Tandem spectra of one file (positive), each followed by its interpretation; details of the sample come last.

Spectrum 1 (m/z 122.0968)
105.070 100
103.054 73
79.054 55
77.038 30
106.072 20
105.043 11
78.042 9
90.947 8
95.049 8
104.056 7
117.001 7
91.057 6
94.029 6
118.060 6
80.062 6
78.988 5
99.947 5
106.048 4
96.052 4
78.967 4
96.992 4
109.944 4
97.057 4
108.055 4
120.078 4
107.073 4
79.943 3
Mass differences fit NH3 to 105.070, C2H7N to 77.038. Ranked ion formulas (unconfirmed): C8H12N+ (34% of fragment height). If right, neutral C8H11N, [M+H]+. Assuming C8H12N+: fragment formulas: 105.070 C8H9+, 79.054 C6H7+, 77.038 C6H5+. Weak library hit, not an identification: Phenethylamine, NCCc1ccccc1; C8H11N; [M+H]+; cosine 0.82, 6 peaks. Retention 86 s.

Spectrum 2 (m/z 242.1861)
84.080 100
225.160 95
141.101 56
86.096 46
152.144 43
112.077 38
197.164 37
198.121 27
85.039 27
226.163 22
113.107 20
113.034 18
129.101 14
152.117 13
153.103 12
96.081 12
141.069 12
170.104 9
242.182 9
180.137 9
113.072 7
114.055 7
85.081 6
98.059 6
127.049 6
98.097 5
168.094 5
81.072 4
C12H24N3O2+; most likely C12H23N3O2 as [M+H]+. No structure assigned. Retention 81 s.
Structure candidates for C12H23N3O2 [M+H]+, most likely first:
40% 3-(4-aminobutyl)-6-(2-methylpropyl)piperazine-2,5-dione, CC(C)CC1NC(=O)C(CCCCN)NC1=O
10% 3-(4-aminobutyl)-6-[(2S)-butan-2-yl]piperazine-2,5-dione, CCC(C)C1NC(=O)C(CCCCN)NC1=O (in silico)
50% something else
Peaks:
84.080: C5H10N+
85.039: C3H5N2O+
86.096: C5H12N+
96.081: C6H10N+
98.097: C6H12N+
113.034: C4H5N2O2+
113.072: C5H9N2O+
113.107: C6H13N2+
114.055: C5H8NO2+
127.049: C5H7N2O2+
152.144: C10H18N+
197.164: C11H21N2O+
225.160: C12H21N2O2+

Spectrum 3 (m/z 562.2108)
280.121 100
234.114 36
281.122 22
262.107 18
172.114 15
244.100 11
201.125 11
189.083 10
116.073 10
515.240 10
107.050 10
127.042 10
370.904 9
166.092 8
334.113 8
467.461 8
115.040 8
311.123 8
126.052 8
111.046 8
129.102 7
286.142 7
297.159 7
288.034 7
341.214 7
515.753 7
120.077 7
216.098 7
Ion formula probably C24H36NO14+. A better scan would help confirm this. Much of the strong signal is not assigned to this ion. Retention 81 s.

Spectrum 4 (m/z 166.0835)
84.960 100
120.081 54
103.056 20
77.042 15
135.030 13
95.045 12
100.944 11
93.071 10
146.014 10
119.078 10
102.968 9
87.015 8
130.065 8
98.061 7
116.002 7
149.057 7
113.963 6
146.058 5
No confident formula. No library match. Retention 108 s.

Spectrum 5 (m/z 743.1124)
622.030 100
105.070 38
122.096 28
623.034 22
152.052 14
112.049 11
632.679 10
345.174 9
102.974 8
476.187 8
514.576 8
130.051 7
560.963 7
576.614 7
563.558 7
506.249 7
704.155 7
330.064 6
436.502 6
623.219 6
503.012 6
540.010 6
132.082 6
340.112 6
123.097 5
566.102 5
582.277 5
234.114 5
Small ions: 122.096 C8H12N+, 105.070 C8H9+. No confident formula. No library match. Retention 88 s.

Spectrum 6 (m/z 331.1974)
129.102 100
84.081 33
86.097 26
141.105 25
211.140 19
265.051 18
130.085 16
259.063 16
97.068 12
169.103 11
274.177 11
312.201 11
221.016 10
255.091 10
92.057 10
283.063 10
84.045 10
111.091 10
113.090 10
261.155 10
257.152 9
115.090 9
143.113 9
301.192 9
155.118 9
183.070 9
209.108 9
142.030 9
Ion formula probably C14H27N4O5+. Retention 88 s.
Structure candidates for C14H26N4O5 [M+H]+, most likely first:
21% CC(=O)NC(CCCCN)C(=O)NC(C)C(=O)NC(C)C(=O)O
3% CC(=O)NC(C)C(=O)NC(C)C(=O)NC(CCCCN)C(=O)O (in silico)
76% something else
Peaks:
84.045: C4H6NO+
84.081: C5H10N+
86.097: C5H12N+
129.102: C6H13N2O+
155.118: C8H15N2O+
211.140: C6H19N4O4+
261.155: C10H21N4O4+

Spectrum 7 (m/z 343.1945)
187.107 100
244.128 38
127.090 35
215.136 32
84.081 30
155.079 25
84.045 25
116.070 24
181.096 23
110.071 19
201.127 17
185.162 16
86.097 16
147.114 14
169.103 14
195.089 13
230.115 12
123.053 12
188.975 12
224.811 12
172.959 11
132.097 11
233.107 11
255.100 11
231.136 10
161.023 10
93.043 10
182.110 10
Small ions: 116.070 C5H10NO2+, 110.071 C5H8N3+, 86.097 C5H12N+, 84.081 C5H10N+. No confident formula. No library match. Retention 80 s.

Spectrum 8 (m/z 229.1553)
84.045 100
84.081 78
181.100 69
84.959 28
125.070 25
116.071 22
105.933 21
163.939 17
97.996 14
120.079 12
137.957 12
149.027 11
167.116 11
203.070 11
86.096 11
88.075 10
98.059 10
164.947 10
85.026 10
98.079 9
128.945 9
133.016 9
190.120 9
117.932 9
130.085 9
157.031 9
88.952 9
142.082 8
Ion formula probably C11H21N2O3+. Retention 86 s.

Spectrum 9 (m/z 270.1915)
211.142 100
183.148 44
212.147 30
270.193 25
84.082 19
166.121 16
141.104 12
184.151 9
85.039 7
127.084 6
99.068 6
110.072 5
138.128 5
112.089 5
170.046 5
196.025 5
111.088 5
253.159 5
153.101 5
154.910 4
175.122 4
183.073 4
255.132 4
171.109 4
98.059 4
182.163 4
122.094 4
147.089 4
C12H24N5O2+; most likely C12H23N5O2 as [M+H]+. No structure assigned. Likely class: Carboxylic acids and derivatives. A better scan would help confirm this. Retention 101 s.
Structure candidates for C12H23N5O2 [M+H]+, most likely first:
31% cyclo(L-Leu-Arg), CC(C)CC1NC(=O)C(CCCNC(=N)N)NC1=O
6% CCC(C)C1NC(=O)C(CCCNC(=N)N)NC1=O (in silico)
63% something else
Peaks:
84.082: C5H10N+
110.072: C5H8N3+
138.128: C9H16N+
166.121: C8H14N4+•
211.142: C9H17N5O+•
270.193: precursor

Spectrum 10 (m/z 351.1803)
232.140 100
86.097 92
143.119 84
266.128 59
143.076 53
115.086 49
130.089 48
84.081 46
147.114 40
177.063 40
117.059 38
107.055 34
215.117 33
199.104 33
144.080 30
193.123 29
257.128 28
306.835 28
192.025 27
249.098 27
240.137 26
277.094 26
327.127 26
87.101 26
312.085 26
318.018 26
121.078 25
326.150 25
Small ions: 144.080 C10H10N+, 115.086 C5H11N2O+, 86.097 C5H12N+, 84.081 C5H10N+. No confident formula. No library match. Retention 97 s.

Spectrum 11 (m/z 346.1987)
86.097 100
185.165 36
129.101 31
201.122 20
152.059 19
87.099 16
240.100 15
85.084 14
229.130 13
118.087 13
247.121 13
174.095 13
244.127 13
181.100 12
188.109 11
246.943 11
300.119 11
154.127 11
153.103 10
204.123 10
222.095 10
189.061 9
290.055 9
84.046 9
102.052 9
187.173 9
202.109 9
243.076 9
Ion formula probably C15H28N3O6+. A better scan would help confirm this. Retention 83 s.
Structure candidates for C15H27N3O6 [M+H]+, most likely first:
10% Ile-Val-Asp, CCC(C)C(N)C(=O)NC(C(=O)NC(CC(=O)O)C(=O)O)C(C)C
8% Leu-Asp-Val, CC(C)CC(N)C(=O)NC(CC(=O)O)C(=O)NC(C(=O)O)C(C)C
6% Leu-Val-Asp, CC(C)CC(N)C(=O)NC(C(=O)NC(CC(=O)O)C(=O)O)C(C)C
4% Val-Leu-Asp, CC(C)CC(NC(=O)C(N)C(C)C)C(=O)NC(CC(=O)O)C(=O)O
3% Val-Ile-Asp, CCC(C)C(NC(=O)C(N)C(C)C)C(=O)NC(CC(=O)O)C(=O)O
69% something else
Peaks:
86.097: C5H12N+
118.087: C5H12NO2+
153.103: C8H13N2O+
185.165: C10H21N2O+
201.122: C9H17N2O3+
204.123: C9H18NO4+
240.100: C12H16O5+•
247.121: C14H17NO3+•

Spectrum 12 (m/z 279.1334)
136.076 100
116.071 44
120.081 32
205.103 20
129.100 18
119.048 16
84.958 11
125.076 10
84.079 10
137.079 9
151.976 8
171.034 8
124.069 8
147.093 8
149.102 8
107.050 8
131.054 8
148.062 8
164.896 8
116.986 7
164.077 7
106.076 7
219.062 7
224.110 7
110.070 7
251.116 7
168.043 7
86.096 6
C14H19N2O4+; most likely C14H18N2O4 as [M+H]+. No structure assigned. Retention 100 s.
Peaks:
86.096: C5H12N+
107.050: C7H7O+
116.071: C5H10NO2+
119.048: C8H7O+
120.081: C8H10N+
136.076: C8H10NO+

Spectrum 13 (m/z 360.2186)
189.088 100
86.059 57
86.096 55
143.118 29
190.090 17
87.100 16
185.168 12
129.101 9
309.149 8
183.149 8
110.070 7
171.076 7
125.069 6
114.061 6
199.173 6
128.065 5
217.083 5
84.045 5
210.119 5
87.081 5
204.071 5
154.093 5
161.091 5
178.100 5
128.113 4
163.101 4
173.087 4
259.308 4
Ion formula probably C21H30NO4+. A better scan would help confirm this. Much of the strong signal is not assigned to this ion. Retention 92 s.

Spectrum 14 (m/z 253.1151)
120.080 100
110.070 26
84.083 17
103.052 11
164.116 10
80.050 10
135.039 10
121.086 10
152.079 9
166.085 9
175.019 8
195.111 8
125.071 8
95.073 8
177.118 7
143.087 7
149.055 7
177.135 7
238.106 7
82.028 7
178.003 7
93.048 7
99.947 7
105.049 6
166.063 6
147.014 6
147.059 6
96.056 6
Small ions: 125.071 C6H9N2O+, 80.050 C5H6N+. No confident formula. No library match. Retention 99 s.

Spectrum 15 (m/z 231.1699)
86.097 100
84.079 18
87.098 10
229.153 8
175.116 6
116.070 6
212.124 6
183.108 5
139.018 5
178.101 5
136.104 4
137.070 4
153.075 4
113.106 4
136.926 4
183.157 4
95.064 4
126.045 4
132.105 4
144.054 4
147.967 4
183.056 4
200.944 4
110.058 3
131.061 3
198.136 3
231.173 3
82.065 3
C11H23N2O3+; most likely C11H22N2O3 as [M+H]+. No structure assigned. Likely class: Carboxylic acids and derivatives. Retention 96 s.
Peaks:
86.097: C5H12N+
113.106: C6H13N2+
116.070: C5H10NO2+
231.173: precursor

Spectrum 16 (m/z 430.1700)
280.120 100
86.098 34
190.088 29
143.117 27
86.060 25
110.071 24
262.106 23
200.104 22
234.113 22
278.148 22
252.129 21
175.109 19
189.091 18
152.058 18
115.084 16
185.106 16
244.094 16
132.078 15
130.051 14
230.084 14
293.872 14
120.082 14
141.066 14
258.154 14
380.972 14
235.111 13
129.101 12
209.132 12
Ion formula C19H28NO10+; adduct and structure open. A better scan would help confirm this. Retention 77 s.

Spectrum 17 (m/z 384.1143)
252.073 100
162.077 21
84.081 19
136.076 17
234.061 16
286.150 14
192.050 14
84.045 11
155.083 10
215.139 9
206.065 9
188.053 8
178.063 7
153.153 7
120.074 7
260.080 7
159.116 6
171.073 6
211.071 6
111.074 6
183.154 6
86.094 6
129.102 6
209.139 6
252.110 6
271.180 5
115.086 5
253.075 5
[M+H]+ of C14H17N5O8, probably S-N6-succinyladenosine, O=C(O)CC(Nc1ncnc2c1ncn2C1OC(CO)C(O)C1O)C(=O)O. Retention 106 s.
Structure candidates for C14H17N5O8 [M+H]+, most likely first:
79% S-N6-succinyladenosine, O=C(O)CC(Nc1ncnc2c1ncn2C1OC(CO)C(O)C1O)C(=O)O
21% something else
Peaks:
84.045: C4H6NO+
84.081: C5H10N+
115.086: C5H11N2O+
129.102: C6H13N2O+
136.076: C8H10NO+
211.071: C9H11N2O4+
252.073: C9H10N5O4+ (*n1cnc2c(NC(CC(=O)O)C(=O)O)ncnc21)
252.110: C10H14N5O3+

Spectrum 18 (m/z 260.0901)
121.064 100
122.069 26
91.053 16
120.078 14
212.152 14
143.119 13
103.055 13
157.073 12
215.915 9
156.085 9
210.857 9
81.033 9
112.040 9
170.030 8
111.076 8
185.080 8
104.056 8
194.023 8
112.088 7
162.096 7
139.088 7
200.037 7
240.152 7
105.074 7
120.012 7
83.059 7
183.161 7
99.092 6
Ion formula probably C14H14NO4+. A better scan would help confirm this. Retention 110 s.

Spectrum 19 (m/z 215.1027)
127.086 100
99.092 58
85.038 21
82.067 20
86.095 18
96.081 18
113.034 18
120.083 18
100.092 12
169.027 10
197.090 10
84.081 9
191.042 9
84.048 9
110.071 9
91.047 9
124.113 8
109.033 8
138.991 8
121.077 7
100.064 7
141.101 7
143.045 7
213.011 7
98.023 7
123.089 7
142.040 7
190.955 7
C9H15N2O4+; most likely C9H14N2O4 as [M+H]+. No structure assigned. Retention 83 s.
Peaks:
84.081: C5H10N+
96.081: C6H10N+
98.023: C4H4NO2+
99.092: C5H11N2+
113.034: C4H5N2O2+
127.086: C6H11N2O+
143.045: C5H7N2O3+

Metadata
Mass spectrometer: maXis
Run type: medium control
Extract: methanol
Medium: fecal culture medium with bile salts
Time: 72 h anaerobic incubation
Strain: Lactobacillus gasseri EX336960VC06
Method: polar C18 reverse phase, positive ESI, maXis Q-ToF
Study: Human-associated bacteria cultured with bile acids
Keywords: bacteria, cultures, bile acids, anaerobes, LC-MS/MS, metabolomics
